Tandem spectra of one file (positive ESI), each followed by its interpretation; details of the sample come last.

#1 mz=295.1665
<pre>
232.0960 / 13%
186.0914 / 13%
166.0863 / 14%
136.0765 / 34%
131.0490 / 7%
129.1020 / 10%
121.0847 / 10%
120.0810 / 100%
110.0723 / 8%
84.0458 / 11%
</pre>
By mass alone: 166.0863 C9H12NO2+, 129.1020 C6H13N2O+, 120.0810 C8H10N+. Retention 2.7 min.

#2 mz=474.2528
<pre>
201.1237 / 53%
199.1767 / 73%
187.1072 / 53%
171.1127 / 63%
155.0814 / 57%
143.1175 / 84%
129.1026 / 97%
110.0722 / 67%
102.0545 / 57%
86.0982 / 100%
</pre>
By mass alone: 171.1127 C8H15N2O2+, 155.0814 C7H11N2O2+, 143.1175 C7H15N2O+, 129.1026 C6H13N2O+, 102.0545 C4H8NO2+. Retention 2.7 min.

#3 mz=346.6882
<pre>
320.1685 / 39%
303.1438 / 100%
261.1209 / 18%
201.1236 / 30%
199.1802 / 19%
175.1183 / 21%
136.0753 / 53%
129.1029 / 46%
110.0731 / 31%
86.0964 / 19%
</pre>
By mass alone: 136.0753 C8H10NO+, 86.0964 C5H12N+. Retention 2.8 min.

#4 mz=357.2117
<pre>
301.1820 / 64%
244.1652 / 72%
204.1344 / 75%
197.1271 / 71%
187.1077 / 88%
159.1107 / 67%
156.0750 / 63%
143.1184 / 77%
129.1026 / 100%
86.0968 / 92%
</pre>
Best ion formula, uncertain: C16H29N4O5+. Retention 2.8 min.
Chance of each structure for C16H28N4O5 [M+H]+: Leu-Gln-Pro, CC(C)CC(N)C(=O)NC(CCC(N)=O)C(=O)N1CCCC1C(=O)O: 0.05; CCC(C)C1NC(=O)CNC(=O)COC(=O)C(CCCCN)NC1=O (in silico): 0.04; Gln-Leu-Pro, CC(C)CC(NC(=O)C(N)CCC(N)=O)C(=O)N1CCCC1C(=O)O: 0.04; not listed: 0.87
Peak formulas, by exact mass: 86.0968 C5H12N+; 129.1026 C6H13N2O+; 143.1184 C7H15N2O+; 187.1077 C8H15N2O3+; 204.1344 C8H18N3O3+; 244.1652 C11H22N3O3+

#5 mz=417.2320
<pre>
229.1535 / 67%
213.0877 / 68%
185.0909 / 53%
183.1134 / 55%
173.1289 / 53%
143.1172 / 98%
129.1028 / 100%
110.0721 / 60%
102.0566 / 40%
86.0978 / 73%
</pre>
Unassigned. Retention 2.8 min.

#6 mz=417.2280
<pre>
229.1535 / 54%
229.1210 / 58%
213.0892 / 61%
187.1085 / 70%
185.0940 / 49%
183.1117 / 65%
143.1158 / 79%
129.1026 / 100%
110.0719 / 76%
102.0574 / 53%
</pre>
By mass alone: 129.1026 C6H13N2O+. Retention 2.8 min.

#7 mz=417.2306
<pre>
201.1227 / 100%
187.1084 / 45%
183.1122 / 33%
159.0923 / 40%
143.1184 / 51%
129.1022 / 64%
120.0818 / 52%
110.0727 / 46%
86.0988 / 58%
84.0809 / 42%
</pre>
By mass alone: 129.1022 C6H13N2O+, 84.0809 C5H10N+. Retention 2.8 min.

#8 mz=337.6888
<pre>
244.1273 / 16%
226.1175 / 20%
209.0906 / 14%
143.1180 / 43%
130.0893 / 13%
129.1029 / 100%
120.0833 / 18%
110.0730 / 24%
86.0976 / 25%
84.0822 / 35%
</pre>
Unassigned. Retention 2.8 min.

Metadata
Species: Mus musculus
Mass spectrometer: maXis 4G
Study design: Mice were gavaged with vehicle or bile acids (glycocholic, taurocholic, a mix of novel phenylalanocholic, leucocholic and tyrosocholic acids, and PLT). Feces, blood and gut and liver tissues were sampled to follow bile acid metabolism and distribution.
Treatment: glycocholic acid gavage
Material: duodenum
Extract: methanol-water (7:3)
Project: Bile acids gavage experiment
